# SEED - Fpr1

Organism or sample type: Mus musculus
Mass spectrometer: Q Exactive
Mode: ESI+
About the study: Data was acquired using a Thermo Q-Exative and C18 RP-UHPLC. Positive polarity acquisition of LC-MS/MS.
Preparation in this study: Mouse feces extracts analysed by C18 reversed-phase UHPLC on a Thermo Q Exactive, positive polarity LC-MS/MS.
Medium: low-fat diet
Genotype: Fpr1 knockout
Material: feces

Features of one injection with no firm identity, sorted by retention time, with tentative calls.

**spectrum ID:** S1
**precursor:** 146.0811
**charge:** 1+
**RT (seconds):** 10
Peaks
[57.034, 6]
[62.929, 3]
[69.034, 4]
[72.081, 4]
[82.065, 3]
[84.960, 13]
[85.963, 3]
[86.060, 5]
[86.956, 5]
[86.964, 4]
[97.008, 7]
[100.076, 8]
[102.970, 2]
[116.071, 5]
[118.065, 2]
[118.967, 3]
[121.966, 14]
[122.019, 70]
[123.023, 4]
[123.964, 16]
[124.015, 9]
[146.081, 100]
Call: Tentative composition C6H12NO3+. Much of the strong signal is not assigned to this ion.

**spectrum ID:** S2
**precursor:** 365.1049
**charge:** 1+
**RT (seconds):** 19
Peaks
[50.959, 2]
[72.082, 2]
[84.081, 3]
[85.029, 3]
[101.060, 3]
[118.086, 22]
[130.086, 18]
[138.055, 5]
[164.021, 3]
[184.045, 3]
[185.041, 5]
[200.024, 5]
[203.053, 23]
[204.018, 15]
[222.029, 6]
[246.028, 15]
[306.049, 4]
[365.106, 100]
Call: Losses from the precursor: C6H10O5 to 203.053, C6H12O6 to 185.041. Low-mass fragments fit 138.055 C7H8NO2+, 130.086 C6H12NO2+, 118.086 C5H12NO2+, 101.060 C5H9O2+, 85.029 C4H5O2+, 84.081 C5H10N+.

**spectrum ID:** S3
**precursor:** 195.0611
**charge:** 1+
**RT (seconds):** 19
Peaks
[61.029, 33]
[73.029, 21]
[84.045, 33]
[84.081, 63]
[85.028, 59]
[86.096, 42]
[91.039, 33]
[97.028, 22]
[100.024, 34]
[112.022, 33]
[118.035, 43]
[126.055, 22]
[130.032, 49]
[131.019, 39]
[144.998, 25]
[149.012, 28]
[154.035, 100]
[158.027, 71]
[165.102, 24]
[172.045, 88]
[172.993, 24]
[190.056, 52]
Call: Tentative composition C6H15N2OS2+. The call may need more than this one scan. Much of the strong signal is not assigned to this ion.

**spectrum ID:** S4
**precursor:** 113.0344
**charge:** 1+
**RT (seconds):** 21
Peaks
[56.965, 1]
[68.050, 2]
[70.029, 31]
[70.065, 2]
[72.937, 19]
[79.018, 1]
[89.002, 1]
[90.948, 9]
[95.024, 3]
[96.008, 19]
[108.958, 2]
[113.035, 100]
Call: Likely Uracil, O=c1cc[nH]c(=O)[nH]1 (C4H4N2O2, [M+H]+). Class: Diazines. Confidence 0.78.
Possible structures for C4H4N2O2 [M+H]+ (probability): Uracil, O=c1cc[nH]c(=O)[nH]1 0.78; not listed 0.22
Peak formulas, by exact mass: 113.035 C4H5N2O2+ precursor; 96.008 C4H2NO2+; 95.024 C4H3N2O+; 70.029 C3H4NO+

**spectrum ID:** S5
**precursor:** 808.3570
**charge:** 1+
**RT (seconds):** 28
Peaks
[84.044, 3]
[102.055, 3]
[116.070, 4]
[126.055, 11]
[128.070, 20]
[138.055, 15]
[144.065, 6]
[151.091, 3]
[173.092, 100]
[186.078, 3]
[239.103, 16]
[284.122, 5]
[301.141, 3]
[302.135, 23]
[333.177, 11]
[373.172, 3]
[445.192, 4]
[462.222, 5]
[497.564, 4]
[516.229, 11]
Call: [M+H]+ of C32H53N7O17; a weak lead is CC(=O)NC1C(O)OC(CO)C(O)C1OC(C)C(=O)NC(C)C(=O)NC(CCC(=O)NC(CCCC(N)C(=O)O)C(=O)NC(C)C(=O)NC(C)C(=O)O)C(=O)O or something close to it. Confidence 0.61.
Possible structures for C32H53N7O17 [M+H]+ (probability): CC(=O)NC1C(O)OC(CO)C(O)C1OC(C)C(=O)NC(C)C(=O)NC(CCC(=O)NC(CCCC(N)C(=O)O)C(=O)NC(C)C(=O)NC(C)C(=O)O)C(=O)O 0.61; not listed 0.39
Peak formulas, by exact mass: 333.177 C13H25N4O6+; 302.135 C12H20N3O6+; 239.103 C11H15N2O4+; 173.092 C7H13N2O3+; 144.065 C6H10NO3+; 138.055 C7H8NO2+; 128.070 C6H10NO2+; 126.055 C6H8NO2+; 116.070 C5H10NO2+

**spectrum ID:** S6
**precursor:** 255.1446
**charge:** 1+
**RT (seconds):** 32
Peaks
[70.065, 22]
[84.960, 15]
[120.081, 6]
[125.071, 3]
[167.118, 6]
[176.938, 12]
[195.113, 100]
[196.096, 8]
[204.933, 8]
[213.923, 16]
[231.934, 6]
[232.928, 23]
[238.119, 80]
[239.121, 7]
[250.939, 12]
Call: Likely formula C11H18N4O3 ([M+H]+, ion C11H19N4O3+). Confidence 0.76.
Possible structures for C11H18N4O3 [M+H]+ (probability): NC(=O)NCCCC1NC(=O)C2CCCN2C1=O (in silico) 0.20; not listed 0.80
Peak formulas, by exact mass: 238.119 C11H16N3O3+; 196.096 C10H14NO3+; 195.113 C10H15N2O2+; 167.118 C9H15N2O+; 120.081 C8H10N+; 70.065 C4H8N+

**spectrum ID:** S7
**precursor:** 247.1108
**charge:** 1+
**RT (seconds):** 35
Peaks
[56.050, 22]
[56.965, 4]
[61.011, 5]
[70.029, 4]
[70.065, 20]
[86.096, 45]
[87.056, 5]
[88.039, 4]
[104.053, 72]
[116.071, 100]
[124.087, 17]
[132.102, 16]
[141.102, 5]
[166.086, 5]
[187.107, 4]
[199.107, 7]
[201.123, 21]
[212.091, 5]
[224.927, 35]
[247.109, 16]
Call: Likely Methionylproline, CSCCC(N)C(=O)N1CCCC1C(=O)O or a close isomer (C10H18N2O3S, [M+H]+). Class: Carboxylic acids and derivatives. Confidence 0.74.
Possible structures for C10H18N2O3S [M+H]+ (probability): Methionylproline, CSCCC(N)C(=O)N1CCCC1C(=O)O 0.74; not listed 0.26
Peak formulas, by exact mass: 247.109 C10H19N2O3S+ precursor; 201.123 C9H17N2O3+; 199.107 C9H15N2O3+; 187.107 C8H15N2O3+; 166.086 C9H12NO2+; 141.102 C7H13N2O+; 132.102 C6H14NO2+; 116.071 C5H10NO2+; 104.053 C4H10NS+; 88.039 C3H6NO2+; 87.056 C3H7N2O+; 86.096 C5H12N+; 70.065 C4H8N+; 61.011 C2H5S+; 56.050 C3H6N+

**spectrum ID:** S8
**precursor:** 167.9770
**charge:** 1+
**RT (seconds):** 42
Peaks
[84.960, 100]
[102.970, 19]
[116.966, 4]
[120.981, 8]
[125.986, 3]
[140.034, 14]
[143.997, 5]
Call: Likely inorganic or metal-containing ion. Confidence 0.80.

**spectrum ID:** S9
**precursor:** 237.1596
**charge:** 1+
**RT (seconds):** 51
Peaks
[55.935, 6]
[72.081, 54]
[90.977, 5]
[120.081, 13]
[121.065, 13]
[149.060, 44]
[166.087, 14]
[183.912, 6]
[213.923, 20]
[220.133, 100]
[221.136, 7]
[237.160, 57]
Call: Likely formula C13H20N2O2 ([M+H]+, ion C13H21N2O2+). Confidence 0.83.
Possible structures for C13H20N2O2 [M+H]+ (probability): N-(4-aminobutyl)-3-(2-hydroxyphenyl)propanamide, NCCCCNC(=O)CCc1ccccc1O 0.15; N-(4-aminobutyl)-3-(4-hydroxyphenyl)propanimidic acid, NCCCCNC(=O)CCc1ccc(O)cc1 0.15; not listed 0.70
Peak formulas, by exact mass: 237.160 C13H21N2O2+ precursor; 220.133 C13H18NO2+; 166.087 C9H12NO2+; 149.060 C9H9O2+; 121.065 C8H9O+; 120.081 C8H10N+; 72.081 C4H10N+

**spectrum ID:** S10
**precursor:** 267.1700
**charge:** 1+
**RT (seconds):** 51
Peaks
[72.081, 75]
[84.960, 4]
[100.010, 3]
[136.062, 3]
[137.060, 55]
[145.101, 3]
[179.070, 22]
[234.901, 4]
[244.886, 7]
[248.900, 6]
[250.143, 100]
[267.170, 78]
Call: Likely COc1cc(CCC(=O)NCCCCN)ccc1O (C14H22N2O3, [M+H]+). Class: Phenols. Confidence 0.76.
Possible structures for C14H22N2O3 [M+H]+ (probability): COc1cc(CCC(=O)NCCCCN)ccc1O 0.76; not listed 0.24
Peak formulas, by exact mass: 267.170 C14H23N2O3+ precursor; 250.143 C14H20NO3+; 179.070 C10H11O3+; 137.060 C8H9O2+; 72.081 C4H10N+

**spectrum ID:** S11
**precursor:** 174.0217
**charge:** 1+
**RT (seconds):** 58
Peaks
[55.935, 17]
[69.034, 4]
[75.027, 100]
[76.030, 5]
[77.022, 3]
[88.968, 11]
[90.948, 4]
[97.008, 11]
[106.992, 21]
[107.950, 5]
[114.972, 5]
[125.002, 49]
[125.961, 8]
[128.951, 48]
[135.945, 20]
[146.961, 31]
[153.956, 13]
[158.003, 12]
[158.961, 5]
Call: Likely inorganic or metal-containing ion. Confidence 0.80.

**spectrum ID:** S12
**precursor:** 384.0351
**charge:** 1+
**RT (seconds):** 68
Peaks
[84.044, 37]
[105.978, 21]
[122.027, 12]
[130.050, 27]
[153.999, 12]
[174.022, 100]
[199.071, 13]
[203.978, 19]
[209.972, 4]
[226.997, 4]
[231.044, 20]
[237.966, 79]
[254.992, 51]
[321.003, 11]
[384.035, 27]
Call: Tentative composition C11H18N3O6S3+. Confidence 0.69.
Possible structures for C11H19N3O7S3 [M+H-H2O]+ (probability): NC(CCC(=O)NC(CSSSCC(N)C(=O)O)C(=O)O)C(=O)O (in silico) 0.09; NC(CSSSCC(N)C(=O)NC(CCC(=O)O)C(=O)O)C(=O)O (in silico) 0.08; not listed 0.83
Peak formulas, by exact mass: 384.035 C11H18N3O6S3+ precursor; 321.003 C10H13N2O4S3+; 254.992 C6H11N2O3S3+; 237.966 C6H8NO3S3+; 231.044 C8H11N2O4S+; 226.997 C5H11N2O2S3+; 203.978 C6H6NO3S2+; 199.071 C8H11N2O4+; 174.022 C6H8NO3S+; 153.999 C3H8NO2S2+; 130.050 C5H8NO3+; 122.027 C3H8NO2S+; 84.044 C4H6NO+

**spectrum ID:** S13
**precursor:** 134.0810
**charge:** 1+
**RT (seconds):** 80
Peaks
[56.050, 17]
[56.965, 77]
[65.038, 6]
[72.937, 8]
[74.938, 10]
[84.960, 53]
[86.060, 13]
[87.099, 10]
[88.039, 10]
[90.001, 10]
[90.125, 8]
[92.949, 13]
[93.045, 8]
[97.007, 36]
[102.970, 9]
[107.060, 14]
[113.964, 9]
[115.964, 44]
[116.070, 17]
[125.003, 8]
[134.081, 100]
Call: Losses from the precursor: H2O to 116.070, C2H6O to 88.039. Low-mass fragments fit 116.070 C5H10NO2+, 88.039 C3H6NO2+, 86.060 C4H8NO+, 56.050 C3H6N+.

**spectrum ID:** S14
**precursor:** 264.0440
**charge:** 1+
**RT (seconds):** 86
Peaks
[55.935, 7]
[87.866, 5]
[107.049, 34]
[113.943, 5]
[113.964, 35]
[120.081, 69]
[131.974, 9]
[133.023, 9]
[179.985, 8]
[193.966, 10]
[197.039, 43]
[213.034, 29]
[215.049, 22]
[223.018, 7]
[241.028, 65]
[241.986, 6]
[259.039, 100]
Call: Low-mass fragments fit 120.081 C8H10N+, 107.049 C7H7O+. Often a marker: 120.081 (phenylalanine immonium); isomers are possible.

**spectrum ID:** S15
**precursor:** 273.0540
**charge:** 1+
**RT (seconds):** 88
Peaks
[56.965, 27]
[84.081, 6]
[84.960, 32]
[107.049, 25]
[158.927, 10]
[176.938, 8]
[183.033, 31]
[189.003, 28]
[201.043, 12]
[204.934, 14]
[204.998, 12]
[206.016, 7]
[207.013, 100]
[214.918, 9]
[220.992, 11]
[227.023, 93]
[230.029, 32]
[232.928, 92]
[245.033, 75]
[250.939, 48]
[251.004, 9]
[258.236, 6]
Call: Low-mass fragments fit 107.049 C7H7O+, 84.081 C5H10N+.

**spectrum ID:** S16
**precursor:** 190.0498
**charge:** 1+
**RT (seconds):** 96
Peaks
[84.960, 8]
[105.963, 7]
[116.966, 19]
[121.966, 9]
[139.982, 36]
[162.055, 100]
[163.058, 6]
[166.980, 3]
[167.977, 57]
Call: [M+H]+ of C10H7NO3; best candidate, uncertain: Kynurenic acid, O=C(O)c1cc(=O)c2ccccc2[nH]1. Much of the strong signal is not assigned to this ion.

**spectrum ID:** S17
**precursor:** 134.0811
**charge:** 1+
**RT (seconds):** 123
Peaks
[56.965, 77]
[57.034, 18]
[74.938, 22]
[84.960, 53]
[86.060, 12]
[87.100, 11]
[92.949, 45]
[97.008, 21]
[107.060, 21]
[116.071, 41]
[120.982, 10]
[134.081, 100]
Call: Losses from the precursor: H2O to 116.071. Low-mass fragments fit 116.071 C5H10NO2+, 86.060 C4H8NO+, 57.034 C3H5O+.

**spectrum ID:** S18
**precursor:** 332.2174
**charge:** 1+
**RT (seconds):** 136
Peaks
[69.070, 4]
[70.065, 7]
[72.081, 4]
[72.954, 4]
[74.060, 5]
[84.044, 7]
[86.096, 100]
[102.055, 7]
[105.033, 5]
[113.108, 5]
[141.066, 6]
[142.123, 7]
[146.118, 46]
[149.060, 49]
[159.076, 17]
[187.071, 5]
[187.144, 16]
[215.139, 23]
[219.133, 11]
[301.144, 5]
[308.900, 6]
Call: Likely formula C15H29N3O5 ([M+H]+, ion C15H30N3O5+). Confidence 0.96.
Possible structures for C15H29N3O5 [M+H]+ (probability): Ile-Thr-Val, CCC(C)C(N)C(=O)NC(C(=O)NC(C(=O)O)C(C)C)C(C)O 0.17; not listed 0.83
Peak formulas, by exact mass: 219.133 C9H19N2O4+; 215.139 C10H19N2O3+; 187.144 C9H19N2O2+; 187.071 C7H11N2O4+; 159.076 C6H11N2O3+; 149.060 C9H9O2+; 146.118 C7H16NO2+; 142.123 C8H16NO+; 141.066 C6H9N2O2+; 113.108 C6H13N2+; 105.033 C7H5O+; 102.055 C4H8NO2+; 86.096 C5H12N+; 84.044 C4H6NO+; 74.060 C3H8NO+; 72.081 C4H10N+; 70.065 C4H8N+; 69.070 C5H9+

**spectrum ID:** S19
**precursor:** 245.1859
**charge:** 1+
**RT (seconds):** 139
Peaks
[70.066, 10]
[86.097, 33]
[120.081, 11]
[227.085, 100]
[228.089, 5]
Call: Tentative composition C12H25N2O3+. Much of the strong signal is not assigned to this ion.

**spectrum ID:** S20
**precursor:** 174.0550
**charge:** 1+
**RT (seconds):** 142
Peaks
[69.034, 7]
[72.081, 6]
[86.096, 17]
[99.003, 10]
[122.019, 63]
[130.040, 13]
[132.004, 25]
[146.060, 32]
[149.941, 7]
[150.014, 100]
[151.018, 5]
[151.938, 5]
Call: Tentative composition C10H8NO2+. The call may need more than this one scan. Much of the strong signal is not assigned to this ion.

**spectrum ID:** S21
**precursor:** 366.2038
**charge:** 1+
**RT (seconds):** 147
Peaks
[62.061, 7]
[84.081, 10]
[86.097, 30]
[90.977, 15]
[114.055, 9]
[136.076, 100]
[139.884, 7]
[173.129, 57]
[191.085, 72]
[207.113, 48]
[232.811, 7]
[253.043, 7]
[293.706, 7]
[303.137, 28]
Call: Tentative composition C18H28N3O5+. This scan alone may not settle the call. Confidence 0.63.
Possible structures for C18H27N3O5 [M+H]+ (probability): Thr-Val-Phe, CC(C)C(NC(=O)C(N)C(C)O)C(=O)NC(Cc1ccccc1)C(=O)O 0.32; not listed 0.68
Peak formulas, by exact mass: 207.113 C11H15N2O2+; 191.085 C15H11+; 173.129 C8H17N2O2+; 136.076 C8H10NO+; 114.055 C5H8NO2+; 86.097 C5H12N+; 84.081 C5H10N+; 62.061 C2H8NO+

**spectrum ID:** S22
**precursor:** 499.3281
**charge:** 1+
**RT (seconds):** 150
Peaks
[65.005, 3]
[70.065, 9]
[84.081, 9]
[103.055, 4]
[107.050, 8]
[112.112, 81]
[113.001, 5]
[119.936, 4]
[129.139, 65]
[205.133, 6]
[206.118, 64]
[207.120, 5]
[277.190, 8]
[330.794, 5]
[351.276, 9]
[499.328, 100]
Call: [M+H]+ of C28H42N4O4; a weak lead is O=C(CCc1ccccc1O)NCCCNCCCCNCCCNC(=O)CCc1ccccc1O or something close to it. Class: Phenols. Confidence 0.51.
Possible structures for C28H42N4O4 [M+H]+ (probability): O=C(CCc1ccccc1O)NCCCNCCCCNCCCNC(=O)CCc1ccccc1O 0.17; NCCCNCCCCN(CCCNC(=O)CCc1ccc(O)cc1)C(=O)CCc1ccc(O)cc1 (in silico) 0.07; O=C(CCc1ccc(O)cc1)NCCCNCCCCNCCCNC(=O)CCc1ccc(O)cc1 0.04; not listed 0.72
Peak formulas, by exact mass: 499.328 C28H43N4O4+ precursor; 277.190 C16H25N2O2+; 206.118 C12H16NO2+; 205.133 C12H17N2O+; 129.139 C7H17N2+; 112.112 C7H14N+; 107.050 C7H7O+; 103.055 C8H7+; 84.081 C5H10N+; 70.065 C4H8N+
